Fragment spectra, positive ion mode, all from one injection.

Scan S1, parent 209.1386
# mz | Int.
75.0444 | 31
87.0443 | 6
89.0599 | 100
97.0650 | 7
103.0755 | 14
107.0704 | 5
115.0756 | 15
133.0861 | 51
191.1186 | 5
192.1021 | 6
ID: C9H21O5+; most likely C9H20O5 as [M+H]+. No structure assigned. Retention 2.5 min.
Annotated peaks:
115.0756 C6H11O2+ (loss of C3H10O3)
107.0704 C4H11O3+
103.0755 C5H11O2+
97.0650 C6H9O+
89.0599 C4H9O2+
87.0443 C4H7O2+
75.0444 C3H7O2+

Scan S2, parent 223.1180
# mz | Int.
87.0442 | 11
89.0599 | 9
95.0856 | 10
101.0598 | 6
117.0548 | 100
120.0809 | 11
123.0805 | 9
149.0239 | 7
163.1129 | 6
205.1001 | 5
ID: Low-mass fragments fit 120.0809 C8H10N+, 117.0548 C5H9O3+, 101.0598 C5H9O2+, 89.0599 C4H9O2+, 87.0442 C4H7O2+. Tentative formulas, best first: C9H19O6+ (score 0.31, explains 62%). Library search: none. Retention 2.3 min.

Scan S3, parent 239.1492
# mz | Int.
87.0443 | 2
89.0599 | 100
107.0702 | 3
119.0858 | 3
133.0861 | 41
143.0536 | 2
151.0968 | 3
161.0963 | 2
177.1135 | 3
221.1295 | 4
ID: [M+H]+ of C10H22O6; best candidate, uncertain: pentaethylene glycol, OCCOCCOCCOCCOCCO. Retention 2.6 min.
Ranked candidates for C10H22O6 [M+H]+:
pentaethylene glycol, OCCOCCOCCOCCOCCO 0.68
other 0.32
Annotated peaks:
89.0599 C4H9O2+

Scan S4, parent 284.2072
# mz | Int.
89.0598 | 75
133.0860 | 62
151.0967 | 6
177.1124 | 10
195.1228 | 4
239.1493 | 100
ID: [M+NH4]+ of C12H26O6; best candidate, uncertain: 3,6,9,12,15-Pentaoxaheptadecan-1-ol, CCOCCOCCOCCOCCOCCO. Retention 2.4 min.
Ranked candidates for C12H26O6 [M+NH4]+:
3,6,9,12,15-Pentaoxaheptadecan-1-ol, CCOCCOCCOCCOCCOCCO 0.55
other 0.45
Annotated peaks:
239.1493 C10H23O6+ (loss of C2H7N)
195.1228 C8H19O5+ (loss of C4H11NO)
151.0967 C6H15O4+
89.0598 C4H9O2+

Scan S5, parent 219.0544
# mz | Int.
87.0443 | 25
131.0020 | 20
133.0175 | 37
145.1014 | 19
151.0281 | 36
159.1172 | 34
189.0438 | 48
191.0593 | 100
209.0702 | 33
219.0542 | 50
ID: Probably not a sample metabolite as such: calcium adduct ion, CaC7H15O5+. Retention 1.9 min.

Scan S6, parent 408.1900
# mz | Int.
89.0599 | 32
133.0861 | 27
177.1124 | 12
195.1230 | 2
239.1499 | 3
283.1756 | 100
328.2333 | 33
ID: Mass differences fit SO3 to 328.2333. Low-mass fragments fit 89.0599 C4H9O2+. Often a marker: 89.0599 (polyethylene glycol unit); isomers are possible. No formula scored well. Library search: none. Retention 2.4 min.

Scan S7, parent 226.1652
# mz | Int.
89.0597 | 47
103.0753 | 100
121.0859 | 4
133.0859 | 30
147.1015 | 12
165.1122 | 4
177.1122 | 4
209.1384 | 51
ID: Likely COCCOCCOCCOCCO (C9H20O5, [M+NH4]+). Retention 2.7 min.
Ranked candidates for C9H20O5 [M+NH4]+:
COCCOCCOCCOCCO 0.81
other 0.19
Annotated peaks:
209.1384 C9H21O5+ (loss of NH3)
165.1122 C7H17O4+ (loss of C2H7NO)
147.1015 C7H15O3+ (loss of C2H9NO2)
103.0753 C5H11O2+
89.0597 C4H9O2+

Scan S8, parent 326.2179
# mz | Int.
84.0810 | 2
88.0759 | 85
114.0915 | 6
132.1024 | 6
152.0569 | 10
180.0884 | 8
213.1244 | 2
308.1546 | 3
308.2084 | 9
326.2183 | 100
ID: C14H32NO7+; most likely C14H31NO7 as [M+H]+. No structure assigned. Retention 2.1 min.
Ranked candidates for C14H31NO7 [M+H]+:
OCCNCCOCCOCCOCCOCCOCCO 0.49
OCCOCCOCCOCCOCCN(CCO)CCO (in silico) 0.04
other 0.47
Annotated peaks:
326.2183 C14H32NO7+ precursor
132.1024 C6H14NO2+
114.0915 C6H12NO+
88.0759 C4H10NO+

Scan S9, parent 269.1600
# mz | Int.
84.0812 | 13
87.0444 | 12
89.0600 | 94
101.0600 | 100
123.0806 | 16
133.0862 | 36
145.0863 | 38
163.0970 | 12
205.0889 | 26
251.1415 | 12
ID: Low-mass fragments fit 163.0970 C7H15O4+, 89.0600 C4H9O2+, 84.0812 C5H10N+. Often a marker: 89.0600 (polyethylene glycol unit); isomers are possible. No formula scored well. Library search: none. Retention 2.2 min.

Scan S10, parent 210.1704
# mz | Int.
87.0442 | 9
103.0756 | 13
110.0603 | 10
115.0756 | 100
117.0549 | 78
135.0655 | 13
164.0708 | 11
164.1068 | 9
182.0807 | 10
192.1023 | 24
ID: Composition C9H24NO4+; not identified further. A better scan would help confirm this. Retention 2.2 min.

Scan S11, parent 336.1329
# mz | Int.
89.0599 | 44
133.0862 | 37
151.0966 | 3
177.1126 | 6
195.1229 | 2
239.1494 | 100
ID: [M+NH4]+ of C10H22O9S; best candidate, uncertain: O=S(=O)(O)OCCOCCOCCOCCOCCO. Retention 2.0 min.
Ranked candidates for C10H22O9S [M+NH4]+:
O=S(=O)(O)OCCOCCOCCOCCOCCO 0.69
other 0.31
Annotated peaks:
239.1494 C10H23O6+ (loss of H3NO3S)
177.1126 C8H17O4+
89.0599 C4H9O2+

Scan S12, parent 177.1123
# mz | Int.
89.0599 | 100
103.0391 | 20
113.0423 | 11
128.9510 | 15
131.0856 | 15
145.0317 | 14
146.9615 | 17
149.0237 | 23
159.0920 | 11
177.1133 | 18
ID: Composition C8H17O4+; not identified further. A better scan would help confirm this. Retention 2.4 min.
Annotated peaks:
177.1133 C8H17O4+ precursor
103.0391 C4H7O3+ (loss of C4H10O)
89.0599 C4H9O2+ (loss of C4H8O2)

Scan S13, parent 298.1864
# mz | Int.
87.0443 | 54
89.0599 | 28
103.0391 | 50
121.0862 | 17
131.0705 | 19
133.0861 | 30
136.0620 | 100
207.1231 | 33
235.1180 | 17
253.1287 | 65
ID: C12H28NO7+; most likely C12H24O7 as [M+NH4]+. No structure assigned. A better scan would help confirm this. Retention 2.5 min.
Ranked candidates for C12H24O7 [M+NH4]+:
CCOC(=O)COCCOCCOCCOCCO 0.21
other 0.79
Annotated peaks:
253.1287 C10H21O7+ (loss of C2H7N)
235.1180 C10H19O6+ (loss of C2H9NO)
207.1231 C9H19O5+ (loss of C3H9NO2)
131.0705 C6H11O3+
121.0862 C5H13O3+
103.0391 C4H7O3+
89.0599 C4H9O2+
87.0443 C4H7O2+

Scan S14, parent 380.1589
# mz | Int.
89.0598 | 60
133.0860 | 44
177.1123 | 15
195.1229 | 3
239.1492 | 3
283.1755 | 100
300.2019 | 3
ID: [M+NH4]+ of C12H26O10S; best candidate, uncertain: O=S(=O)(O)OCCOCCOCCOCCOCCOCCO. Likely class: Organic sulfuric acids and derivatives. Retention 2.5 min.
Ranked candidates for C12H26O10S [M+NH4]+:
O=S(=O)(O)OCCOCCOCCOCCOCCOCCO 0.63
other 0.37
Annotated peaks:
283.1755 C12H27O7+ (loss of H3NO3S)
177.1123 C8H17O4+
89.0598 C4H9O2+

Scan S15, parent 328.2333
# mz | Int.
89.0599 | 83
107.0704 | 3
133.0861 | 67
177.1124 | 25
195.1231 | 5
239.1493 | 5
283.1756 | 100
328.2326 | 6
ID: [M+NH4]+ of C14H30O7; best candidate, uncertain: CCOCCOCCOCCOCCOCCOCCO. Likely class: Organooxygen compounds. Retention 2.5 min.
Ranked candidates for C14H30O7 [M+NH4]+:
CCOCCOCCOCCOCCOCCOCCO 0.63
other 0.37
Annotated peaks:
328.2326 C14H34NO7+ precursor
283.1756 C12H27O7+ (loss of C2H7N)
239.1493 C10H23O6+ (loss of C4H11NO)
195.1231 C8H19O5+
177.1124 C8H17O4+
89.0599 C4H9O2+

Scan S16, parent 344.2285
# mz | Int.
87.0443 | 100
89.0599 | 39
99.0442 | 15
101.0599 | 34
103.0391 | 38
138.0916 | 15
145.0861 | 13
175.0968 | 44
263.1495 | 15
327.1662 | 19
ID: [M+NH4]+ of C14H30O8; a weak lead is heptaethylene glycol, OCCOCCOCCOCCOCCOCCOCCO or something close to it. Retention 2.7 min.
Ranked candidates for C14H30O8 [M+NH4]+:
heptaethylene glycol, OCCOCCOCCOCCOCCOCCOCCO 0.25
other 0.75
Annotated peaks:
263.1495 C12H23O6+ (loss of C2H11NO2)
175.0968 C8H15O4+
145.0861 C7H13O3+
103.0391 C4H7O3+
101.0599 C5H9O2+
99.0442 C5H7O2+
89.0599 C4H9O2+
87.0443 C4H7O2+

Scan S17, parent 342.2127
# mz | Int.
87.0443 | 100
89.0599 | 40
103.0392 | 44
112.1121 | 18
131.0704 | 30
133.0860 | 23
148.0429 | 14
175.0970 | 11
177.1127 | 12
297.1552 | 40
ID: C14H32NO8+; most likely C14H28O8 as [M+NH4]+. No structure assigned. Retention 2.6 min.
Ranked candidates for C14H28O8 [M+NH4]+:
CCOC(=O)COCCOCCOCCOCCOCCO 0.12
formylmethyl hexaethylene glycol, O=CCOCCOCCOCCOCCOCCOCCO 0.09
other 0.79
Annotated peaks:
297.1552 C12H25O8+ (loss of C2H7N)
177.1127 C8H17O4+
175.0970 C8H15O4+
131.0704 C6H11O3+
103.0392 C4H7O3+
89.0599 C4H9O2+
87.0443 C4H7O2+

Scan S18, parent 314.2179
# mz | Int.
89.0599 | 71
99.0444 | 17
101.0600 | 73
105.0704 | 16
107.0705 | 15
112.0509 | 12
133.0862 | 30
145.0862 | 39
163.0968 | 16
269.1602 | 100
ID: C13H32NO7+; most likely C13H28O7 as [M+NH4]+. No structure assigned. Retention 2.1 min.
Annotated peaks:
269.1602 C11H25O7+ (loss of C2H7N)
163.0968 C7H15O4+
145.0862 C7H13O3+
107.0705 C4H11O3+
105.0704 C8H9+
101.0600 C5H9O2+
99.0444 C5H7O2+
89.0599 C4H9O2+

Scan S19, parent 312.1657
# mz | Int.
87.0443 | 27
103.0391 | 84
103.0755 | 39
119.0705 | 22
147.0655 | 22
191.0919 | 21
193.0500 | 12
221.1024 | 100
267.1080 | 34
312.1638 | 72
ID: C12H26NO8+; most likely C12H22O8 as [M+NH4]+. No structure assigned. Retention 2.6 min.
Ranked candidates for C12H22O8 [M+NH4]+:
CCOC(=O)COCCOCCOCCOCC(=O)O 0.07
COC(=O)CCOCCOCCOCCOCC(=O)O 0.03
other 0.90
Annotated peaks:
312.1638 C12H26NO8+ precursor
267.1080 C10H19O8+ (loss of C2H7N)
221.1024 C9H17O6+ (loss of C3H9NO2)
191.0919 C8H15O5+
147.0655 C6H11O4+
119.0705 C5H11O3+
103.0755 C5H11O2+
103.0391 C4H7O3+
87.0443 C4H7O2+

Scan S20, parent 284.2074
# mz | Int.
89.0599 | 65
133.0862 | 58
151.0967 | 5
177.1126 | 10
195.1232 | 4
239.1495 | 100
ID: [M+NH4]+ of C12H26O6; best candidate, uncertain: 3,6,9,12,15-Pentaoxaheptadecan-1-ol, CCOCCOCCOCCOCCOCCO. Retention 1.9 min.
Ranked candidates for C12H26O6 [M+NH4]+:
3,6,9,12,15-Pentaoxaheptadecan-1-ol, CCOCCOCCOCCOCCOCCO 0.55
other 0.45
Annotated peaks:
239.1495 C10H23O6+ (loss of C2H7N)
151.0967 C6H15O4+
89.0599 C4H9O2+

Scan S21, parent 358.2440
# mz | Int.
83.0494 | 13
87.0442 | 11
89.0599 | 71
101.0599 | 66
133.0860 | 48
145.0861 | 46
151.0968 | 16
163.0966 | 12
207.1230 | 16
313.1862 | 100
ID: C15H36NO8+; most likely C15H32O8 as [M+NH4]+. No structure assigned. Retention 2.6 min.
Annotated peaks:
313.1862 C13H29O8+ (loss of C2H7N)
163.0966 C7H15O4+
151.0968 C6H15O4+
145.0861 C7H13O3+
101.0599 C5H9O2+
89.0599 C4H9O2+
87.0442 C4H7O2+
83.0494 C5H7O+

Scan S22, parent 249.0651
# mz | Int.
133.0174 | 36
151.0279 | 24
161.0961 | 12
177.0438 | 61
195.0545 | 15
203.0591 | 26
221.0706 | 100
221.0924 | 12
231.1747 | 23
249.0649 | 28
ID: Probably not a sample metabolite as such: calcium adduct ion, CaC8H17O6+. Retention 2.1 min.

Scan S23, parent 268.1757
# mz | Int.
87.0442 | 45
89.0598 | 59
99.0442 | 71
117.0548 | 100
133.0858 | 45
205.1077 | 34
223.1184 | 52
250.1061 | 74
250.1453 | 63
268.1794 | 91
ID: Mass differences fit C2H7N to 223.1184. Low-mass fragments fit 89.0598 C4H9O2+. Often a marker: 89.0598 (polyethylene glycol unit); isomers are possible. No formula scored well. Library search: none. Retention 2.3 min.

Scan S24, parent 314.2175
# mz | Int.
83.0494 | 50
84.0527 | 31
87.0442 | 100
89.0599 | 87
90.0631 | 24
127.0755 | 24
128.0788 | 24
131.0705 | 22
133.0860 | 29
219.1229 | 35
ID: Ion formula probably C13H32NO7+. This ion alone may not settle the call. Retention 2.7 min.
Annotated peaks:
219.1229 C10H19O5+ (loss of C3H13NO2)
131.0705 C6H11O3+
127.0755 C7H11O2+
89.0599 C4H9O2+
87.0442 C4H7O2+
83.0494 C5H7O+

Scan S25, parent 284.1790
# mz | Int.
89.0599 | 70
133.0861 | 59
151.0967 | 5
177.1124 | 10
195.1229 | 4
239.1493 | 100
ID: [M+H]+ of C12H26O7; best candidate, uncertain: Hexaethylene glycol, OCCOCCOCCOCCOCCOCCO. The selected precursor is its M+1 isotope peak. Retention 2.4 min.

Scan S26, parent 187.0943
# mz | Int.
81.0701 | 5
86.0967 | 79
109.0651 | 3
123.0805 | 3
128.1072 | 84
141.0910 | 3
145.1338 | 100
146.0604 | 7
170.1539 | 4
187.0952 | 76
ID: No formula scored well. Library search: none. Retention 2.2 min.

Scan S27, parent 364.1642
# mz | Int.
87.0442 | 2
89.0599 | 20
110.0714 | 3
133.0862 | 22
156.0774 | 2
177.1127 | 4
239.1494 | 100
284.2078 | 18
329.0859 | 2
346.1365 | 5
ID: Mass differences fit SO3 to 284.2078. Low-mass fragments fit 89.0599 C4H9O2+. Often a marker: 89.0599 (polyethylene glycol unit); isomers are possible. No formula scored well. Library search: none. Retention 2.0 min.

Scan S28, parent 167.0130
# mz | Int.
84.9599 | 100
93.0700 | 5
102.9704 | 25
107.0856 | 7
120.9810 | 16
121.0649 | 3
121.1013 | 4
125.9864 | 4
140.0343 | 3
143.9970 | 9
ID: Likely inorganic or metal-containing ion. Retention 2.3 min.

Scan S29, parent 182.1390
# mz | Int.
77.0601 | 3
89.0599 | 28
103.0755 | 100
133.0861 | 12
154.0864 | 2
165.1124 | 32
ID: Likely Triethylene glycol monomethyl ether, COCCOCCOCCO (C7H16O4, [M+NH4]+). Retention 2.2 min.
Ranked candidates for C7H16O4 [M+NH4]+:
Triethylene glycol monomethyl ether, COCCOCCOCCO 0.80
other 0.20
Annotated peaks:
165.1124 C7H17O4+ (loss of NH3)
103.0755 C5H11O2+ (loss of C2H9NO2)
89.0599 C4H9O2+ (loss of C3H11NO2)

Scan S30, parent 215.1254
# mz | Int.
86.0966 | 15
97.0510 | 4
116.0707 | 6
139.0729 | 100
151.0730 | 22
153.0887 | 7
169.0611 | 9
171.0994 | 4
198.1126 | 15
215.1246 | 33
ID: [M+H]+ of C7H14N6O2; a weak lead is 2-N,4-N-bis(methoxymethyl)-1,3,5-triazine-2,4,6-triamine, COCNc1nc(N)nc(NCOC)n1 or something close to it. Retention 1.9 min.
Ranked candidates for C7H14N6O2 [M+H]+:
2-N,2-N-bis(methoxymethyl)-1,3,5-triazine-2,4,6-triamine, COCN(COC)c1nc(N)nc(N)n1 0.30
2-N,4-N-bis(methoxymethyl)-1,3,5-triazine-2,4,6-triamine, COCNc1nc(N)nc(NCOC)n1 0.30
other 0.40

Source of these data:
Source given for the study: environmental samples
MS platform: Q Exactive
Preparation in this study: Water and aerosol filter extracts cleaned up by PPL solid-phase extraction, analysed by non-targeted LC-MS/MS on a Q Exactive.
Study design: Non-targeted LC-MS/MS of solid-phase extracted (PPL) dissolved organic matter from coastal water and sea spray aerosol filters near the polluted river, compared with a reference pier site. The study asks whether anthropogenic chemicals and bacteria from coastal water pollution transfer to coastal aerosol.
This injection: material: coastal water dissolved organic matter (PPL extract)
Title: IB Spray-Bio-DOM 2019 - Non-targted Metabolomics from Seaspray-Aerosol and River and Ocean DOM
